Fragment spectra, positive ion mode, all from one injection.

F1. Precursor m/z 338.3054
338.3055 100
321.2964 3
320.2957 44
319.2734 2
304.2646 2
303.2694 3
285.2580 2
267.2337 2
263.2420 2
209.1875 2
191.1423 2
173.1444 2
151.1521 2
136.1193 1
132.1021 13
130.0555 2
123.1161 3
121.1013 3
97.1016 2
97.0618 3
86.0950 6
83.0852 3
Ion formula probably C21H40NO2+. Retention 5.1 min.

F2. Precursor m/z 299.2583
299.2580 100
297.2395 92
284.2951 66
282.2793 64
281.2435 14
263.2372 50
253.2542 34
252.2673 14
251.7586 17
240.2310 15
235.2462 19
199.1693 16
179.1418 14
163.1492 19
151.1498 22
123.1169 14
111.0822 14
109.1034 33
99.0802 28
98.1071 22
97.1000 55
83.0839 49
Composition C18H35O3+; not identified further. Some main peaks are unassigned, so the spectrum may be mixed. Retention 5.1 min.

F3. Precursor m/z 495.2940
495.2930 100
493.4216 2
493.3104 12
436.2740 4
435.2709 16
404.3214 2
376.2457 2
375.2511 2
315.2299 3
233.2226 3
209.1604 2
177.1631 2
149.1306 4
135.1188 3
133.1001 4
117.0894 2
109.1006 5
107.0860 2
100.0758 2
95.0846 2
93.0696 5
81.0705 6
Ion formula probably C25H44NaO8+. A better scan would help confirm this. (p = 0.81). Retention 5.1 min.
Peak assignments: 495.2930 C25H44NaO8+ precursor | 435.2709 C23H40NaO6+ (C2H4O2 lost) | 315.2299 C19H32NaO2+ (C6H12O6 lost) | 177.1631 C13H21+ | 133.1001 C10H13+ | 109.1006 C8H13+ | 107.0860 C8H11+ | 95.0846 C7H11+ | 93.0696 C7H9+ | 81.0705 C6H9+

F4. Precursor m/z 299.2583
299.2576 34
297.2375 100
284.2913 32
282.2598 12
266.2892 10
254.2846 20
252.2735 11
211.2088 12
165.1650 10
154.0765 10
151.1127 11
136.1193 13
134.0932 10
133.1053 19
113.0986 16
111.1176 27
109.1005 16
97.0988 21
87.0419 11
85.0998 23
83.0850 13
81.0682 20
Ion formula probably C18H35O3+. Some main peaks are unassigned, so the spectrum may be mixed. Retention 5.1 min.

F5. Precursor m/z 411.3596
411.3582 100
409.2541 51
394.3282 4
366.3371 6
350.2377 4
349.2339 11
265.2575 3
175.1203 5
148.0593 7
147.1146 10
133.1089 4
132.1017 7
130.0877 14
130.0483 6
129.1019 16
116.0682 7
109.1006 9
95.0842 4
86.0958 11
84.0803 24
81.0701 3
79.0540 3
Ion formula probably C24H47N2O3+. Retention 5.1 min.

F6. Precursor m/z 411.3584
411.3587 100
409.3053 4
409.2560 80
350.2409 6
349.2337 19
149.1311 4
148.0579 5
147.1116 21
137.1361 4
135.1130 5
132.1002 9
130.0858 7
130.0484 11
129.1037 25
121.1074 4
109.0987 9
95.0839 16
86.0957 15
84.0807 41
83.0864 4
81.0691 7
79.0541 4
Ion formula probably C24H47N2O3+. Retention 5.2 min.

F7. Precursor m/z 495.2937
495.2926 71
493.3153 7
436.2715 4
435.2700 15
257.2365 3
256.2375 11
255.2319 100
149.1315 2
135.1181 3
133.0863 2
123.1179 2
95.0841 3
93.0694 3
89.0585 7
Ion formula probably C25H44NaO8+. A better scan would help confirm this. (p = 0.72). Retention 5.2 min.
Peak assignments: 495.2926 C25H44NaO8+ precursor | 435.2700 C23H40NaO6+ (C2H4O2 lost) | 255.2319 C16H31O2+ | 89.0585 C4H9O2+

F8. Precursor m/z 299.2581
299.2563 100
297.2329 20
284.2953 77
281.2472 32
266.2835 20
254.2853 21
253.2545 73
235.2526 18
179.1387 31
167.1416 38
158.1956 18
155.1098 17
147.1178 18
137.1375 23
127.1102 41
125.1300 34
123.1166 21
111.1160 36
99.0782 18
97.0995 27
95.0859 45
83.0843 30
Composition C18H35O3+; not identified further. Retention 5.2 min.

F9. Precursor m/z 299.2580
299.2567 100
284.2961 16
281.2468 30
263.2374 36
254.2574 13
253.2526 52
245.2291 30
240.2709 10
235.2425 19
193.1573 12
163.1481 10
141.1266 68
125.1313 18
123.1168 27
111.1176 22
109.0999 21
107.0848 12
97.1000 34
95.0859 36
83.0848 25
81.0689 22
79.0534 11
C18H35O3+; most likely C18H34O3 as [M+H]+. No structure assigned. (p = 0.86). Retention 5.2 min.
Peak assignments: 299.2567 C18H35O3+ precursor | 281.2468 C18H33O2+ (H2O lost) | 263.2374 C18H31O+ (2 H2O lost) | 253.2526 C17H33O+ (CH2O2 lost) | 235.2425 C17H31+ (CH2O2 + H2O lost) | 163.1481 C12H19+ (C6H16O3 lost) | 141.1266 C9H17O+ (C9H18O2 lost) | 125.1313 C9H17+ (C9H18O3 lost) | 123.1168 C9H15+ (C9H20O3 lost) | 109.0999 C8H13+ (C10H22O3 lost) | 107.0848 C8H11+ (C10H24O3 lost) | 97.1000 C7H13+ | 95.0859 C7H11+ | 83.0848 C6H11+ | 81.0689 C6H9+ | 79.0534 C6H7+
Ranked candidates for C18H34O3 [M+H]+: 26% 10-Oxooctadecanoic acid, CCCCCCCCC(=O)CCCCCCCCC(=O)O | 5% FA 18:1+1O, CCCCCCCCC1OC1CCCCCCCC(=O)O | 69% not listed

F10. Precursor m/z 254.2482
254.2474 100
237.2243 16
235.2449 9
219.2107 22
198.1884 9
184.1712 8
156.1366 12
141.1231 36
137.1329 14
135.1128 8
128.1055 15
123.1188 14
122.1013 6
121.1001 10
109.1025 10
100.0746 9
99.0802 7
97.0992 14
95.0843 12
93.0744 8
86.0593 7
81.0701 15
Ion formula probably C16H32NO+. Retention 5.2 min.

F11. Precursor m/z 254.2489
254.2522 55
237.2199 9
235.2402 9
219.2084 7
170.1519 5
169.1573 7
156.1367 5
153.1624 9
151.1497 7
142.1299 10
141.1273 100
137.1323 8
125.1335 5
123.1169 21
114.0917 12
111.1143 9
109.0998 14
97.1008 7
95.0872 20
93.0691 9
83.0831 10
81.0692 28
Tentative formulas, best first: C16H32NO+ 0.75. Under C16H32NO+: assigned ions: 237.2199 C16H29O+, 169.1573 C11H21O+, 153.1624 C11H21+, 141.1273 C9H17O+, 137.1323 C10H17+, 123.1169 C9H15+, 114.0917 C6H12NO+, 97.1008 C7H13+, 93.0691 C7H9+, 81.0692 C6H9+. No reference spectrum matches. Retention 5.2 min.

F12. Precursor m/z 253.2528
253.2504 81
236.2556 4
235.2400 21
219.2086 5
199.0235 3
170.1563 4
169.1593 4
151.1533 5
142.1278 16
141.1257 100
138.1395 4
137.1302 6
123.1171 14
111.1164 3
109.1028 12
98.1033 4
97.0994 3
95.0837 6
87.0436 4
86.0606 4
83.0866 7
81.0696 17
Composition C17H33O+; not identified further. May be an in-source fragment. Retention 5.2 min.

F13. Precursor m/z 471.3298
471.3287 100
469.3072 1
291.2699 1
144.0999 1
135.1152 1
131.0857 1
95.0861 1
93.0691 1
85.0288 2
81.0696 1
Tentatively CCCCCCCCCCCCCC(=O)OCCOCCOCCOCCOCCO or a related isomer (C24H48O7, [M+Na]+). This ion alone may not settle the call. (p = 0.56). Retention 5.2 min.
Peak assignments: 471.3287 C24H48NaO7+ precursor | 131.0857 C10H11+ | 95.0861 C7H11+ | 93.0691 C7H9+ | 85.0288 C4H5O2+ | 81.0696 C6H9+

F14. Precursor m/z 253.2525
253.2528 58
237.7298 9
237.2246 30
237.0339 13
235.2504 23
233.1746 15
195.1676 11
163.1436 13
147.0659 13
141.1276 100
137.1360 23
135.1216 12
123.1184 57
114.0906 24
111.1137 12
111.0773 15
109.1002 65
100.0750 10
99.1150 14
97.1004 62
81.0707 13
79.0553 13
Ion formula probably C17H33O+. Retention 5.2 min.

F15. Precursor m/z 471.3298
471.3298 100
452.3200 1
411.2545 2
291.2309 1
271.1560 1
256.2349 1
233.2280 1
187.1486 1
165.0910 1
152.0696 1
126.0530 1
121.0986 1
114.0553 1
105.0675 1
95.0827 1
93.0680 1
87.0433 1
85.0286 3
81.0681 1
Tentatively CCCCCCCCCCCCCC(=O)OCCOCCOCCOCCOCCO or a related isomer (C24H48O7, [M+Na]+). This ion alone may not settle the call. (p = 0.51). Retention 5.3 min.
Peak assignments: 471.3298 C24H48NaO7+ precursor | 165.0910 C10H13O2+ | 87.0433 C4H7O2+ | 85.0286 C4H5O2+

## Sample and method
Species: Homo sapiens
Mass spectrometer: maXis
Treatment: diet with more than 30 types of plants
Method: maXis QTOF LC-MS
Project: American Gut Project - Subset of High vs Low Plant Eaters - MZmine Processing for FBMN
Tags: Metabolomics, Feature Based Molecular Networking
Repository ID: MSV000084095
